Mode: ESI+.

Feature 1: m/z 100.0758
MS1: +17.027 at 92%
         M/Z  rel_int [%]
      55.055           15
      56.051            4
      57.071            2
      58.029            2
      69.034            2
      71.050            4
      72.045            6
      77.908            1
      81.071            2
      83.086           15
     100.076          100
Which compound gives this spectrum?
Mass differences fit C2H4 to 72.045, CH5N to 69.034, C3H6 to 58.029, CH3NO to 55.055. Small ions: 72.045 C3H6NO+, 71.050 C4H7O+, 69.034 C4H5O+, 58.029 C2H4NO+. Formula: undetermined. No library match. Retention time: 20.5 min. Energy setting: 30.

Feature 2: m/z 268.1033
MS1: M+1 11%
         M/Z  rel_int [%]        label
      57.071            4
      67.055            3
      69.071            4
      71.086            2
      72.980            1
      81.071            4      C6H9+
      83.086            2
      85.102            2
      86.067            1
      95.086            5     C7H11+
      97.102            3
     109.101            4
     111.117            2
     123.117            1
     136.062          100    C5H6N5+
     197.891            2
     235.872            2
     253.880            9
     268.106            5  precursor
Identity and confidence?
[M+H]+ of C10H13N5O4; best candidate, uncertain: Adenosine, Nc1ncnc2c1ncn2C1OC(CO)C(O)C1O. Class: Purine nucleosides. (p = 0.54). Retention time: 20.3 min. Energy setting: 30.
Possible structures for C10H13N5O4 [M+H]+ (probability): Adenosine, Nc1ncnc2c1ncn2C1OC(CO)C(O)C1O 0.54 | none of these 0.46

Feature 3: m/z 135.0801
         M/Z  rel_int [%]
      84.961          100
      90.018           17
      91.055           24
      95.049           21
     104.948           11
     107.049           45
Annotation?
Composition C9H11O+; not identified further. Retention time: 20.4 min. Energy setting: 30.

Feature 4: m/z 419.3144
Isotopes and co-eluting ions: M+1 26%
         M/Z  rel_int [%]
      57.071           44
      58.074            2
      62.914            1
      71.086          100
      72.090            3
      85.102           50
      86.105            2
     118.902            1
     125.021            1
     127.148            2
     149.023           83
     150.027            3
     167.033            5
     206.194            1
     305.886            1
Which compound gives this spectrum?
Small ions: 85.102 C6H13+, 71.086 C5H11+. Formula: undetermined. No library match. Retention time: 20.3 min. Energy setting: 30.

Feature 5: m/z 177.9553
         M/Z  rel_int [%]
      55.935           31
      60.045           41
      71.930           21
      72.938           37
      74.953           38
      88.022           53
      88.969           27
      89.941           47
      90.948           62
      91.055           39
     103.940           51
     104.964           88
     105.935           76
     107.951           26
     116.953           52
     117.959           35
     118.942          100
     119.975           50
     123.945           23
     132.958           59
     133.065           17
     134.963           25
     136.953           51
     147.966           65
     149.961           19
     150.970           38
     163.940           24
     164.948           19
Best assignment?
Likely inorganic or metal-containing ion. (p = 0.80). Retention time: 20.3 min. Energy setting: 30.

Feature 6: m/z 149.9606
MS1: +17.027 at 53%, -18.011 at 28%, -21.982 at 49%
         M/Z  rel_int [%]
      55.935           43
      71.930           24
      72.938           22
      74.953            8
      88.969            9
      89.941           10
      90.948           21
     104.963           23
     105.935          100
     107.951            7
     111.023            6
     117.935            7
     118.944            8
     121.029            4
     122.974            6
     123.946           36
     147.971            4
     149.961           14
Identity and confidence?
Likely inorganic or metal-containing ion. (p = 0.80). Retention time: 20.4 min. Energy setting: 30.

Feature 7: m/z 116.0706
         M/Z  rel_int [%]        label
      56.050           21 C3H6N+ (loss of C2H4O2)
      70.066          100 C4H8N+ (loss of CH2O2)
      71.050           12 C4H7O+ (loss of CH3NO)
      72.045           42 C3H6NO+ (loss of C2H4O)
      84.045           37 C4H6NO+ (loss of CH4O)
      84.961           53
      88.076           71 C4H10NO+ (loss of CO)
      99.045            4
     102.970            4
     106.984            4
     116.071           60  precursor
Best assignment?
C5H10NO2+; most likely C5H9NO2 as [M+H]+. No structure assigned. (p = 0.77). Retention time: 20.4 min. Energy setting: 30.

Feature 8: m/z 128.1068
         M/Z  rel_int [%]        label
      55.055           25 C4H7+ (loss of C3H7NO)
      71.935           26
      72.938           26
      82.066          100 C5H8N+ (loss of C2H6O)
      83.086           84 C6H11+ (loss of CH3NO)
     100.076           41 C5H10NO+ (loss of C2H4)
     113.964           32
Best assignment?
C7H14NO+; most likely C7H13NO as [M+H]+. No structure assigned. (p = 0.79). Retention time: 20.4 min. Energy setting: 30.
Possible structures for C7H13NO [M+H]+ (probability): N-Cyclohexylformamide, O=CNC1CCCCC1 0.27 | none of these 0.73

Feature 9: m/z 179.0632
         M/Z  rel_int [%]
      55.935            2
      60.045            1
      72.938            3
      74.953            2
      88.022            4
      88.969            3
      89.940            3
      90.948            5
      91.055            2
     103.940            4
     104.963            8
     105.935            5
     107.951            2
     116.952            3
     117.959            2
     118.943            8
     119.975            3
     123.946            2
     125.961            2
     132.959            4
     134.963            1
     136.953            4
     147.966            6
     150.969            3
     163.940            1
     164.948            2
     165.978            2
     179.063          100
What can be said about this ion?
Likely inorganic or metal-containing ion. (p = 0.80). Retention time: 20.3 min. Energy setting: 30.

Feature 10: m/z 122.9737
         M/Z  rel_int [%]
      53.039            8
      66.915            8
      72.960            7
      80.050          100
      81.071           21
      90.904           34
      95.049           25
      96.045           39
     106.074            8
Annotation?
Formula: undetermined. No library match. Retention time: 20.3 min. Energy setting: 30.

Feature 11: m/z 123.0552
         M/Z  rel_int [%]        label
      67.055            1 C5H7+ (loss of CN2O)
      78.034            1 C5H4N+ (loss of CH3NO)
      79.055            1
      80.050            8 C5H6N+ (loss of HNCO)
      81.071            1
      90.904            4
      95.049            2
      96.045            5 C5H6NO+ (loss of HCN)
     106.029            1 C6H4NO+ (loss of NH3)
     123.056          100  precursor
Identity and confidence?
[M+H]+ of C6H6N2O; best candidate, uncertain: Nicotinamide, NC(=O)c1cccnc1. (p = 0.55). Retention time: 20.5 min. Energy setting: 30.
Possible structures for C6H6N2O [M+H]+ (probability): Nicotinamide, NC(=O)c1cccnc1 0.55 | Isonicotinamide, NC(=O)c1ccncc1 0.05 | none of these 0.40

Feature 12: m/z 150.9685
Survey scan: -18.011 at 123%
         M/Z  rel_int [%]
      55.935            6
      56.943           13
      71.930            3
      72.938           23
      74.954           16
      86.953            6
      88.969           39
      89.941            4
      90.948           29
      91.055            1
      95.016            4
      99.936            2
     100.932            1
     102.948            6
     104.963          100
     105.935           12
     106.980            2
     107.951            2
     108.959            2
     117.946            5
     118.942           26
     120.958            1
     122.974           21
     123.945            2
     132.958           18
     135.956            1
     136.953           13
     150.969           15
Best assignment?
Likely inorganic or metal-containing ion. (p = 0.80). Retention time: 20.3 min. Energy setting: 30.

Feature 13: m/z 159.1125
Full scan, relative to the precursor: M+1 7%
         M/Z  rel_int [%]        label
      56.943            2
      70.030            3
      71.050            2
      72.045          100 C3H6NO+ (loss of C4H9NO)
      72.938           13
      80.946            3
      88.932            2
      89.941            1
      90.948            5
      95.086            2
      96.973            2
      97.970            3
      98.956            2
     102.091            1
     106.943            1
     113.060            2
     114.055           45 C5H8NO2+ (loss of C2H7N)
     115.059            2
     116.967            9
     127.979            1
     128.951            2
     130.982           17
     131.974            5
     141.002            2
     141.959            7
     144.998           17
     154.981            2
     156.997            7
Identity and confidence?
Tentatively N,N-dimethylmorpholine-4-carboxamide, CN(C)C(=O)N1CCOCC1 or a related isomer (C7H14N2O2, [M+H]+). (p = 0.51). Retention time: 20.4 min. Energy setting: 30.
Possible structures for C7H14N2O2 [M+H]+ (probability): N,N-dimethylmorpholine-4-carboxamide, CN(C)C(=O)N1CCOCC1 0.48 | none of these 0.52

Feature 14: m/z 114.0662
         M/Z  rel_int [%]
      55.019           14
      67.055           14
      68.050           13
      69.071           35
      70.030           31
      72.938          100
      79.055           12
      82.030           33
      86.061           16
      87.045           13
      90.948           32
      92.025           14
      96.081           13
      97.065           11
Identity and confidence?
Tentative composition C4H8N3O+. Retention time: 20.4 min. Energy setting: 30.

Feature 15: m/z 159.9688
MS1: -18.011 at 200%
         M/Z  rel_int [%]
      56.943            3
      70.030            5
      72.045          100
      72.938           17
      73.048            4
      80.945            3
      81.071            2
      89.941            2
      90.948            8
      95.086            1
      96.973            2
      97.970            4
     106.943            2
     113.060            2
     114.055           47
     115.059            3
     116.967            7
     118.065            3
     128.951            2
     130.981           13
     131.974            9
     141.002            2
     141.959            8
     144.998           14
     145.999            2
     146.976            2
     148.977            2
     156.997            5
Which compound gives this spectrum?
Likely inorganic or metal-containing ion. A better scan would help confirm this. (p = 0.78). Retention time: 20.3 min. Energy setting: 30.

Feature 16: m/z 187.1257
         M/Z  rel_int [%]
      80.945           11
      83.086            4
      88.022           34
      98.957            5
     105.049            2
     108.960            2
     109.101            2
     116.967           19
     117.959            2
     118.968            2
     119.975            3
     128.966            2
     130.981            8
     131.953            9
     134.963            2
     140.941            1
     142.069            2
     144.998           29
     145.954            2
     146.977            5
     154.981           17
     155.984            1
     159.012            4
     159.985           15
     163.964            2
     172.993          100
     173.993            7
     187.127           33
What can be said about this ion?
C9H19N2S+; most likely C9H18N2S as [M+H]+. No structure assigned. Much of the strong signal is not assigned to this ion. The spectrum may be mixed. Retention time: 20.3 min. Energy setting: 30.

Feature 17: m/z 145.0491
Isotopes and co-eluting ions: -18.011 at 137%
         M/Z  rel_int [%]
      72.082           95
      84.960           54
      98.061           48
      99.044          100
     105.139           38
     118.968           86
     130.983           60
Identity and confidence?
Composition C6H9O4+; not identified further. Possibly formed in the source. Much of the strong signal is not assigned to this ion. Retention time: 20.4 min. Energy setting: 30.

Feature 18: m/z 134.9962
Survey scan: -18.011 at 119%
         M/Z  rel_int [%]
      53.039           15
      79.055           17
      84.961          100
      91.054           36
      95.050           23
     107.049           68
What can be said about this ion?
Formula: undetermined. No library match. Retention time: 20.4 min. Energy setting: 30.

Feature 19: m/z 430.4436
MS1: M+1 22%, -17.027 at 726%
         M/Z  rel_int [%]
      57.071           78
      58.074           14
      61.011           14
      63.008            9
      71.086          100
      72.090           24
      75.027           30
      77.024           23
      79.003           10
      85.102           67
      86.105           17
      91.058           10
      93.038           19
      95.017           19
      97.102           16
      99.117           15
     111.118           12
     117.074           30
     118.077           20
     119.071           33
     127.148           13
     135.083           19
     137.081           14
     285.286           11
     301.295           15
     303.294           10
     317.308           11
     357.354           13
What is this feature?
Small ions: 137.081 C5H13O4+, 119.071 C5H11O3+, 111.118 C8H15+, 99.117 C7H15+, 97.102 C7H13+, 85.102 C6H13+, 77.024 C2H5O3+, 71.086 C5H11+. Formula: undetermined. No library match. Retention time: 20.3 min. Energy setting: 30.

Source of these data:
Organism: Homo sapiens
Instrument: Agilent 6545 QTOF
Sample metadata: genotype: KDM2B knockdown (shKDM2B); extract: 80% methanol; material: breast cancer cells; strain: MDA-MB-231; chromatography: Reversed phase; Agilent InfityLab Poroshell 120 SB-C18 (100 x 2.1mm, 2.7um)
Study: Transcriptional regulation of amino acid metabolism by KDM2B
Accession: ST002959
